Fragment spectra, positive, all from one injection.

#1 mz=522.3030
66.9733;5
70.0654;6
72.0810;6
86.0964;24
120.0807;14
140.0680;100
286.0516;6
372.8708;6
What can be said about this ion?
Fragments with one fitting formula: 120.0807 C8H10N+, 86.0964 C5H12N+, 72.0810 C4H10N+, 70.0654 C4H8N+. Commonly read as 86.0964 (leucine or isoleucine immonium), though other structures fit. Elutes at 3.0 min.

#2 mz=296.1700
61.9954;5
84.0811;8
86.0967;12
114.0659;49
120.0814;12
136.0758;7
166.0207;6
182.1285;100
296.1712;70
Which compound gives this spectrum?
Fragments with one fitting formula: 136.0758 C8H10NO+, 120.0814 C8H10N+, 114.0659 C4H8N3O+, 86.0967 C5H12N+, 84.0811 C5H10N+. Elutes at 2.2 min.

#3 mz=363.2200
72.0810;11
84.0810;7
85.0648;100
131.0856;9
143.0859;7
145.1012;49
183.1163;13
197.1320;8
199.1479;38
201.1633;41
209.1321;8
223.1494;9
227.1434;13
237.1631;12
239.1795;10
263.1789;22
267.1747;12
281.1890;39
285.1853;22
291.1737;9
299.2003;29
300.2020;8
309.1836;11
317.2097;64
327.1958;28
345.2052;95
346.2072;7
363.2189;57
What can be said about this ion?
Fragments with one fitting formula: 145.1012 C11H13+, 143.0859 C11H11+, 131.0856 C10H11+, 85.0648 C5H9O+, 84.0810 C5H10N+, 72.0810 C4H10N+. Elutes at 2.8 min.

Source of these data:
Sample origin: Rattus
Acquired on: Q Exactive
Preparation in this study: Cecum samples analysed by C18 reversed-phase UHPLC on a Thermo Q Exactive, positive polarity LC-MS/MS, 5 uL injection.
Material: cecum
Method: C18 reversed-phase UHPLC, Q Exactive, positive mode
Title: SEED - Rat Cecum
Accession: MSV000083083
